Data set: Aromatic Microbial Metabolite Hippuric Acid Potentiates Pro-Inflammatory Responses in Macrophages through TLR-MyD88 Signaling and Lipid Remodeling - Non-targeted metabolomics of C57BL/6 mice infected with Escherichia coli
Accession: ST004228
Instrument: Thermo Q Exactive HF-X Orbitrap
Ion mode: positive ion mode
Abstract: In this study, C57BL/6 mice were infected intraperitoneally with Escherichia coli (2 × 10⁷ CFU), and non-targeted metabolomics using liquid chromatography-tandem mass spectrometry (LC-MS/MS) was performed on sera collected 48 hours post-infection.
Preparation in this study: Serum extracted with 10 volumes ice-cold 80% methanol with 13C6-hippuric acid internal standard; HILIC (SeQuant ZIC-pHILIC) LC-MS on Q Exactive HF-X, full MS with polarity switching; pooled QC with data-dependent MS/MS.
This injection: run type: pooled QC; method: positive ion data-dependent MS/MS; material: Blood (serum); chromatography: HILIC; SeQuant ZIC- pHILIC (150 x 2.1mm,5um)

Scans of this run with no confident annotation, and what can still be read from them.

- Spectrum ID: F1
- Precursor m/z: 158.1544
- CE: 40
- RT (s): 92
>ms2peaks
57.0703 | 8 (C4H9+)
58.0656 | 8 (C3H8N+)
70.0288 | 3
70.0656 | 2
72.0446 | 52 (C3H6NO+)
72.0811 | 8 (C4H10N+)
75.9355 | 5
88.0396 | 2
98.0966 | 3 (C6H12N+)
102.0917 | 26 (C5H12NO+)
112.0758 | 3
114.0918 | 12 (C6H12NO+)
114.1113 | 4
116.9625 | 9
131.0860 | 2
134.9729 | 5
141.0663 | 5
158.1544 | 100 (C9H20NO+ precursor)
C9H20NO+; most likely C9H19NO as [M+H]+. No structure assigned. Confidence 0.83.

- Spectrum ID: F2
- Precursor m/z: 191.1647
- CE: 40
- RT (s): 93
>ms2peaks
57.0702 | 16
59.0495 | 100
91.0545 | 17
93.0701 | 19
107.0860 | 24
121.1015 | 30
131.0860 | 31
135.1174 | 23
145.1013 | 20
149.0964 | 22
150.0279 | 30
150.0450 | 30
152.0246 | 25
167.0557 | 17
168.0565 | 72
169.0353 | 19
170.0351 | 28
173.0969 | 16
Tentative composition C10H23O3+.

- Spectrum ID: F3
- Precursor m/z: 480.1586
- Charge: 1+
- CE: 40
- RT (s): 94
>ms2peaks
81.0702 | 8 (C6H9+)
95.0859 | 8 (C7H11+)
105.0700 | 8 (C8H9+)
107.0858 | 7 (C8H11+)
108.0117 | 7 (C2H6NO2S+)
119.0859 | 8 (C9H11+)
126.0223 | 100 (C2H8NO3S+)
145.1015 | 8 (C11H13+)
147.1172 | 9 (C11H15+)
159.1174 | 17 (C12H15+)
161.1327 | 10 (C12H17+)
223.0643 | 7
225.0434 | 10
319.2421 | 9
337.2531 | 22
339.2892 | 8
355.2636 | 14
462.2679 | 36
Tentative composition C23H25F3N3O3S+. Another ion of the same compound would help confirm this. Confidence 0.86. The spectrum may be mixed.

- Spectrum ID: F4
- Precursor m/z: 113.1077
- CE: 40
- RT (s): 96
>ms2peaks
70.0653 | 73 (C4H8N+)
79.0547 | 5
96.0810 | 100 (C6H10N+)
98.8796 | 5
113.1077 | 66 (C6H13N2+ precursor)
C6H13N2+; most likely C6H12N2 as [M+H]+. No structure assigned. Confidence 0.73.

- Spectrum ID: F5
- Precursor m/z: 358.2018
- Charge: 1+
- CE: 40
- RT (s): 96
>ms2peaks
57.0703 | 40 (C4H9+)
70.0654 | 74 (C4H8N+)
71.0857 | 19 (C5H11+)
73.0470 | 100
74.0464 | 12
75.0439 | 10 (C3H7O2+)
81.0700 | 14 (C6H9+)
88.0759 | 94 (C4H10NO+)
91.0574 | 38
99.0442 | 14 (C5H7O2+)
102.0917 | 36 (C5H12NO+)
106.0866 | 53 (C4H12NO2+)
123.1174 | 15 (C9H15+)
143.0948 | 11
216.1235 | 14 (C10H18NO4+)
288.0092 | 21
340.3580 | 62
344.9775 | 14
Tentative composition C21H28NO4+. Confidence 0.53. The spectrum may be mixed.
Possible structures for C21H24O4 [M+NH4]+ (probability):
- Bisphenol A diglycidyl ether, CC(C)(c1ccc(OCC2CO2)cc1)c1ccc(OCC2CO2)cc1 (23%)
- something else (77%)

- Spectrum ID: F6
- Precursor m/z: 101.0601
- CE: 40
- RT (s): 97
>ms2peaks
55.0547 | 34 (C4H7+)
59.0496 | 30 (C3H7O+)
59.0609 | 58
101.0599 | 100 (C5H9O2+ precursor)
C5H9O2+; most likely C5H8O2 as [M+H]+. No structure assigned. Confidence 0.78.
Possible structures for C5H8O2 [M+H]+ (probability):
- CCC(=O)C(C)=O (30%)
- 5-valerolactone, O=C1CCCCO1 (17%)
- Acetylacetone, CC(=O)CC(C)=O (14%)
- something else (39%)

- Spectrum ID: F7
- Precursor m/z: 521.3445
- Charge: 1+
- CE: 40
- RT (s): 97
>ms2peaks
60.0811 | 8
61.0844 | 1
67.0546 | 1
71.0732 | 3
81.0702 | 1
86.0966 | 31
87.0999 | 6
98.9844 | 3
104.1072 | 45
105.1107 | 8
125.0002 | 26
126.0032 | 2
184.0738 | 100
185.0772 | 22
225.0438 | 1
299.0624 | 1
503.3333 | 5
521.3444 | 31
C26H51NO7P+; most likely C26H50NO7P as [M+H]+. No structure assigned. Class: Glycerophospholipids. The selected precursor is its M+1 isotope peak. Confidence 0.91.

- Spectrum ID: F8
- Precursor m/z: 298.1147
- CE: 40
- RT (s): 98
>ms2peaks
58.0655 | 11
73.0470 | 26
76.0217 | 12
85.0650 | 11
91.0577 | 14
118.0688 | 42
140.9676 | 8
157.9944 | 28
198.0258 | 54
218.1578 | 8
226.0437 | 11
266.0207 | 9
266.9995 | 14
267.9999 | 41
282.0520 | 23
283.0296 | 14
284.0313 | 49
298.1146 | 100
Fragments with one fitting formula: 85.0650 C5H9O+, 58.0655 C3H8N+. The spectrum may be mixed.

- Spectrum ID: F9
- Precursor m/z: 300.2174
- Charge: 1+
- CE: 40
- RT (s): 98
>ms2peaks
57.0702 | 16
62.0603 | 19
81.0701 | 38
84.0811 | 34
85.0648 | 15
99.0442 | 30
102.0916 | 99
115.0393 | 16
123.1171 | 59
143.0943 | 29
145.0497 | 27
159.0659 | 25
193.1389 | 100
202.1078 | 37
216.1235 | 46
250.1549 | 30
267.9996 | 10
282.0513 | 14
Fragments with one fitting formula: 159.0659 C7H11O4+, 123.1171 C9H15+, 115.0393 C5H7O3+, 102.0916 C5H12NO+, 99.0442 C5H7O2+, 85.0648 C5H9O+, 84.0811 C5H10N+, 81.0701 C6H9+, 62.0603 C2H8NO+, 57.0702 C4H9+. Possible markers: 84.0811 (lysine or pipecolate immonium). The spectrum may be mixed.

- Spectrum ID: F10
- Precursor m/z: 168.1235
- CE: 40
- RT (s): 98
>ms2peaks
61.9313 | 3
67.0582 | 3
74.0002 | 2
81.0700 | 7
89.0599 | 100 (C4H9O2+ from *CCOCCO)
93.0698 | 3
98.0600 | 4
107.0702 | 3
109.0651 | 20
111.0444 | 3
123.0112 | 4
123.0802 | 7
133.0858 | 8 (C6H13O3+)
151.0967 | 50 (C6H15O4+)
Likely Triethylene glycol, OCCOCCOCCO (C6H14O4, [M+NH4]+). Class: Organooxygen compounds. Confidence 0.79.
Possible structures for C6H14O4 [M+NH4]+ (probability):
- Triethylene glycol, OCCOCCOCCO (79%)
- something else (21%)

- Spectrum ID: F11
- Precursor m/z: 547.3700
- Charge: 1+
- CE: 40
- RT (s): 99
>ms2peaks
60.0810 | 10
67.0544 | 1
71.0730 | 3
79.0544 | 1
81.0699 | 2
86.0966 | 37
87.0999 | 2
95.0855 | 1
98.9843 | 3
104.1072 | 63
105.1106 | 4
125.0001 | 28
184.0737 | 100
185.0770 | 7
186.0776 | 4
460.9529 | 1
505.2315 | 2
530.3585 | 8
Fragments with one fitting formula: 104.1072 C5H14NO+, 86.0966 C5H12N+, 60.0810 C3H10N+. Possible markers: 104.1072 (choline).

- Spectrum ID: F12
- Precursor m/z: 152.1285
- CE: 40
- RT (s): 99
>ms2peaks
59.0494 | 49 (C3H7O+)
73.0650 | 100 (C4H9O+)
89.0599 | 48 (C4H9O2+)
90.0633 | 10
92.0499 | 5
93.0702 | 15
95.0494 | 4
95.0855 | 5
96.0889 | 7
106.0738 | 5
107.0855 | 7
109.0649 | 8
110.0684 | 5
110.1045 | 4
111.0807 | 14
117.0914 | 15 (C6H13O2+)
120.0446 | 6
135.1019 | 37 (C6H15O3+)
Tentatively 2-(2-Ethoxyethoxy)ethanol, CCOCCOCCO (C6H14O3, [M+NH4]+). A better scan would help confirm this. Confidence 0.61.
Possible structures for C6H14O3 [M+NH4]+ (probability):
- 2-(2-Ethoxyethoxy)ethanol, CCOCCOCCO (61%)
- something else (39%)

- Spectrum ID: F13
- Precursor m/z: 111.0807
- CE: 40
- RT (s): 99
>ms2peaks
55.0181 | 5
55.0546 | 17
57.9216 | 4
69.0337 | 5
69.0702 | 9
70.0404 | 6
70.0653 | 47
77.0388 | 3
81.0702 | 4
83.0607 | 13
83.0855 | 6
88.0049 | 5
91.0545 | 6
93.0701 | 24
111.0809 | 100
Precursor loses H2O to 93.0701. Fragments with one fitting formula: 93.0701 C7H9+, 83.0855 C6H11+, 83.0607 C4H7N2+, 81.0702 C6H9+, 70.0653 C4H8N+, 70.0404 C2H4N3+, 69.0702 C5H9+, 69.0337 C4H5O+, 55.0546 C4H7+, 55.0181 C3H3O+. Possible markers: 70.0653 (proline immonium). The spectrum may be mixed.

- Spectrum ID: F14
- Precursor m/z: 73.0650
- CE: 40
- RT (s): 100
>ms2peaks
53.0025 | 2
53.3243 | 1
55.0545 | 7 (C4H7+)
57.0335 | 2 (C3H5O+)
69.5209 | 1
73.0650 | 100 (C4H9O+ precursor)
C4H9O+; most likely C4H8O as [M+H]+. No structure assigned. Confidence 0.92.
Possible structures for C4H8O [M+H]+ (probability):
- 2-methylpropanal, CC(C)C=O (7%)
- Butanone, CCC(C)=O (7%)
- Butanal, CCCC=O (7%)
- Tetrahydrofuran, C1CCOC1 (5%)
- something else (74%)

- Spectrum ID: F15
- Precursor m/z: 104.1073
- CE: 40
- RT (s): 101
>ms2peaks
56.9317 | 3
60.0811 | 19 (C3H10N+ protonated trimethylamine)
61.3345 | 2
63.4836 | 2
79.7008 | 2
104.1072 | 100 (C5H14NO+ precursor)
Likely Choline, C[N+](C)(C)CCO (C5H14NO, [M]+). Class: Organonitrogen compounds. A better scan would help confirm this. Confidence 0.87. The spectrum may be mixed.
Possible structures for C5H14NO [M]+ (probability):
- Choline, C[N+](C)(C)CCO (87%)
- something else (13%)

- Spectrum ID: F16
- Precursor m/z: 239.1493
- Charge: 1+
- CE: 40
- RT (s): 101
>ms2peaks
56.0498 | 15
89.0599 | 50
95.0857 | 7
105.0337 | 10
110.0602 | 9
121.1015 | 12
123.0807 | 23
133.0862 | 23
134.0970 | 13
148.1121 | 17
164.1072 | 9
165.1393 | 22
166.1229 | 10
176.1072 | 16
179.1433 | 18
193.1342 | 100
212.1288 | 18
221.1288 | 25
Fragments with one fitting formula: 166.1229 C10H16NO+, 165.1393 C10H17N2+, 164.1072 C10H14NO+, 134.0970 C9H12N+, 133.0862 C6H13O3+, 110.0602 C6H8NO+, 89.0599 C4H9O2+, 56.0498 C3H6N+. Possible markers: 133.0862 (polyethylene glycol unit), 89.0599 (polyethylene glycol unit). The spectrum may be mixed.

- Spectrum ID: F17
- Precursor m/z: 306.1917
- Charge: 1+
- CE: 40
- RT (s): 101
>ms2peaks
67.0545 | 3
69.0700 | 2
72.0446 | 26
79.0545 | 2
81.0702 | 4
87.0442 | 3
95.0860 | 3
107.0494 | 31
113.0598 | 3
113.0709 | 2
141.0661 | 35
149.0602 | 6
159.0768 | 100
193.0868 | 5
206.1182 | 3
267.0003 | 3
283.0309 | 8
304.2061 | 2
Tentative composition C14H28NO6+. This spectrum alone may not be enough to confirm it. Some main peaks are unassigned, so the spectrum may be mixed.

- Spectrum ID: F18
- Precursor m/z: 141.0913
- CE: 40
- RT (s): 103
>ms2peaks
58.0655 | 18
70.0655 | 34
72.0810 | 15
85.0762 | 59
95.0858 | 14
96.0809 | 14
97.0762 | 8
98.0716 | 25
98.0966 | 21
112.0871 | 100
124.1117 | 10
Fragments with one fitting formula: 112.0871 C5H10N3+, 98.0716 C4H8N3+, 97.0762 C5H9N2+, 96.0809 C6H10N+, 95.0858 C7H11+, 85.0762 C4H9N2+, 72.0810 C4H10N+, 70.0655 C4H8N+. Possible markers: 70.0655 (proline immonium). The spectrum may be mixed.

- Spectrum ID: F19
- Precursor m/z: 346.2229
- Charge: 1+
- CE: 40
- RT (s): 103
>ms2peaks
57.0701 | 4 (C4H9+)
62.0603 | 4 (C2H8NO+)
81.0700 | 15 (C6H9+)
84.0809 | 12 (C5H10N+)
88.0759 | 6 (C4H10NO+)
95.0861 | 5 (C7H11+)
99.0444 | 6 (C5H7O2+)
101.0236 | 8 (C4H5O3+)
102.0916 | 82 (C5H12NO+)
123.1170 | 20 (C9H15+)
128.1069 | 4 (C7H14NO+)
145.0502 | 8 (C6H9O4+)
146.1185 | 8 (C7H16NO2+)
179.1433 | 10 (C12H19O+)
189.0761 | 5 (C8H13O5+)
246.1340 | 17 (C11H20NO5+)
298.3113 | 5
346.2225 | 100 (C17H32NO6+ precursor)
C17H32NO6+; most likely C17H31NO6 as [M+H]+. No structure assigned. Confidence 0.86.
Possible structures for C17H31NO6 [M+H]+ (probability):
- CC1(C)CC(O)CC(C)(C)N1CCOC(=O)CCC(=O)OCCO (in silico) (16%)
- COC(=O)CC(OCCN1C(C)(C)CC(O)CC1(C)C)C(=O)OC (3%)
- something else (81%)

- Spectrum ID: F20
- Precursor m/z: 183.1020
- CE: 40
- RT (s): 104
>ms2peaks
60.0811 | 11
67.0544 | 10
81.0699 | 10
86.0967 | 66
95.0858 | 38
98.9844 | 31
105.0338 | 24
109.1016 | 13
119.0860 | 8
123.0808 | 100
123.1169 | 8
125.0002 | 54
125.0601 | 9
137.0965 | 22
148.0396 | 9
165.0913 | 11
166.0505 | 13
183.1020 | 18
Precursor loses H2O to 165.0913, CH2O2 to 137.0965, C2H4O2 to 123.0808, C2H2O3 to 109.1016. Fragments with one fitting formula: 137.0965 C9H13O+, 125.0601 C7H9O2+, 123.1169 C9H15+, 123.0808 C8H11O+, 119.0860 C9H11+, 109.1016 C8H13+, 95.0858 C7H11+, 81.0699 C6H9+, 67.0544 C5H7+, 60.0811 C3H10N+.

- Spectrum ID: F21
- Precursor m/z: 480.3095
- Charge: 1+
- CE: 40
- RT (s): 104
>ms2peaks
81.0703 | 10 (C6H9+)
95.0859 | 9 (C7H11+)
104.1070 | 10 (C5H14NO+)
105.0701 | 12 (C8H9+)
107.0857 | 9 (C8H11+)
119.0858 | 12 (C9H11+)
121.1015 | 9 (C9H13+)
126.0223 | 100
145.1016 | 11 (C11H13+)
147.1173 | 10 (C11H15+)
159.1174 | 14 (C12H15+)
161.1331 | 11 (C12H17+)
199.1483 | 9 (C15H19+)
319.2422 | 13
337.2529 | 34
339.2900 | 19 (C21H39O3+)
355.2643 | 16
462.2681 | 53
Tentative composition C23H47NO7P+. Class: Glycerophospholipids. Confidence 0.78. The spectrum may be mixed.

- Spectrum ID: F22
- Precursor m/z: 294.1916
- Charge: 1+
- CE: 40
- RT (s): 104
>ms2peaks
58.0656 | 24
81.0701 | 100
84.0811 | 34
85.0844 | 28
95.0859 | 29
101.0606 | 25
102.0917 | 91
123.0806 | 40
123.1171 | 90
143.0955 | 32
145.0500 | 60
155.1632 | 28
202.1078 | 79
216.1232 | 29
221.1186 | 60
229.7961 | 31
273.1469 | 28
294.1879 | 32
Fragments with one fitting formula: 102.0917 C5H12NO+, 101.0606 C5H9O2+, 84.0811 C5H10N+, 81.0701 C6H9+, 58.0656 C3H8N+. Possible markers: 84.0811 (lysine or pipecolate immonium).

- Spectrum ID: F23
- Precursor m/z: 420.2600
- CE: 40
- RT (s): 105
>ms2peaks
57.0701 | 6 (C4H9+)
58.0655 | 19 (C3H8N+)
81.0700 | 22 (C6H9+)
84.0811 | 25 (C5H10N+)
99.0443 | 12 (C5H7O2+)
102.0916 | 62 (C5H12NO+)
123.1172 | 22 (C9H15+)
128.1074 | 5 (C7H14NO+)
140.1431 | 7 (C9H18N+)
145.0495 | 9 (C6H9O4+)
159.0652 | 5 (C7H11O4+)
184.1699 | 4 (C11H22NO+)
202.1080 | 14 (C9H16NO4+)
216.1232 | 8 (C10H18NO4+)
226.7826 | 7
312.7141 | 8
320.1708 | 21 (C14H26NO7+)
420.2604 | 100 (C20H38NO8+ precursor)
C20H38NO8+; most likely C20H37NO8 as [M+H]+. No structure assigned. Confidence 0.83. The spectrum may be mixed.

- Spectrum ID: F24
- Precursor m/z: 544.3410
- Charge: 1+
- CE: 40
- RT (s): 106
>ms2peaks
60.0811 | 8 (C3H10N+)
71.0733 | 3
79.0545 | 1
86.0967 | 32 (C5H12N+)
91.0544 | 1
98.9843 | 2
104.1073 | 65 (C5H14NO+)
125.0002 | 18 (C2H6O4P+)
166.0625 | 1
184.0738 | 100 (C5H15NO4P+)
526.3305 | 6 (C28H49NO6P+)
544.3408 | 37 (C28H51NO7P+ precursor)
A weak lead: LPC 20:4, C28H50NO7P, [M+H]+. Confidence 0.62.

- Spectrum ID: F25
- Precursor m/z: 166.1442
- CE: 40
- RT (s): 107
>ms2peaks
59.0495 | 32 (C3H7O+)
73.0650 | 100 (C4H9O+)
79.0544 | 2
86.0962 | 2
95.0606 | 3
103.0537 | 2
107.0858 | 3
109.0653 | 3
117.0914 | 5 (C6H13O2+)
120.0810 | 15
120.0897 | 2
124.0759 | 5
124.0853 | 3
125.0003 | 12
148.0399 | 3
149.0965 | 2
149.1180 | 6 (C7H17O3+)
151.0633 | 3
C7H20NO3+; most likely C7H16O3 as [M+NH4]+. No structure assigned. Class: Organooxygen compounds. Confidence 0.89.
Possible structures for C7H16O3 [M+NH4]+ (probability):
- 1-(1-methoxypropan-2-yloxy)propan-2-ol, COCC(C)OCC(C)O (9%)
- 1-(2-methoxypropoxy)propan-2-ol, COC(C)COCC(C)O (4%)
- 2-(1-methoxypropan-2-yloxy)propan-1-ol, COCC(C)OC(C)CO (4%)
- 1-ethoxy-2-(2-methoxyethoxy)ethane, CCOCCOCCOC (3%)
- something else (80%)
